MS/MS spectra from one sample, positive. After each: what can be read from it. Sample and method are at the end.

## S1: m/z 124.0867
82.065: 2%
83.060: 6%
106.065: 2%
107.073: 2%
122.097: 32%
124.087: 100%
Tentative composition C6H10N3+. This scan alone may not settle the call. Retention 1266 s.

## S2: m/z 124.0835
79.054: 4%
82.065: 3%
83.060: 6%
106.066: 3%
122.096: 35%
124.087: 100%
Not annotated. Retention 1250 s.

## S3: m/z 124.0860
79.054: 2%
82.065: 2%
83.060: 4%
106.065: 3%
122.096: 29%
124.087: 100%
Ion C6H10N3+, likely [M+H]+ of C6H9N3; structure open. Retention 1258 s.

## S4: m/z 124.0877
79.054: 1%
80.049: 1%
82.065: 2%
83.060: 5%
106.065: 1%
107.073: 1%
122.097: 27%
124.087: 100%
Tentative composition C6H10N3+. Retention 1281 s.

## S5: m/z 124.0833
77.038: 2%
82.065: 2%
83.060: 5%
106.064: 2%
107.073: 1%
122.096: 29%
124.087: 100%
Unassigned. Retention 1272 s.

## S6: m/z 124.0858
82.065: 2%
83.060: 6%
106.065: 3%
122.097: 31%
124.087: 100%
Ion C6H10N3+, likely [M+H]+ of C6H9N3; structure open. Retention 1260 s.

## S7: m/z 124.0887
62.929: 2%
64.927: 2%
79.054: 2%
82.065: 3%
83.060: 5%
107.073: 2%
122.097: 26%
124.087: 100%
Small ions: 82.065 C5H8N+, 79.054 C6H7+. Retention 1278 s.

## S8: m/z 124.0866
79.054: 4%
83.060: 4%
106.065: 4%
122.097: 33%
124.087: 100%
Tentative composition C6H10N3+. Retention 1257 s.

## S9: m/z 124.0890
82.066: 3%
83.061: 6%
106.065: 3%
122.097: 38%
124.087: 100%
Tentative composition C6H10N3+. Retention 1253 s.

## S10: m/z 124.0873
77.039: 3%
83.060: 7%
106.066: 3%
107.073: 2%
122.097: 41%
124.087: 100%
Tentative composition C6H10N3+. Retention 1275 s.

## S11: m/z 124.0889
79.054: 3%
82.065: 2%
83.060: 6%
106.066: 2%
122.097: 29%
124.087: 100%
Small ions: 79.054 C6H7+. Retention 1261 s.

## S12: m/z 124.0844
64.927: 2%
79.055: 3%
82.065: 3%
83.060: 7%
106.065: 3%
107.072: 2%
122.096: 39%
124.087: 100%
Unassigned. Retention 1277 s.

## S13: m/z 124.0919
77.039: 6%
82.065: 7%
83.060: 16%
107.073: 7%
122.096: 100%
No confident match or formula. Retention 1269 s.

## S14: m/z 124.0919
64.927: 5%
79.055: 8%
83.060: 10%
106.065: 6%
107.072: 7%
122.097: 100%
No annotation. Retention 1274 s.

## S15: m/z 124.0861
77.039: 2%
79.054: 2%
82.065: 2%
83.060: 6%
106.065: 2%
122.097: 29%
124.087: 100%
Tentative composition C6H10N3+. This scan alone may not settle the call. Retention 1263 s.

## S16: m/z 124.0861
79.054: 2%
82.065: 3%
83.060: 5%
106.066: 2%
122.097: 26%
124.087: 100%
Ion C6H10N3+, likely [M+H]+ of C6H9N3; structure open. Retention 1267 s.

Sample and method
Source: Pseudo-nitzschia multistriata
Acquired on: Bruker Daltonics maXis series
Sample metadata: material: cell pellet endo-metabolites; medium: artificial sea water
Title: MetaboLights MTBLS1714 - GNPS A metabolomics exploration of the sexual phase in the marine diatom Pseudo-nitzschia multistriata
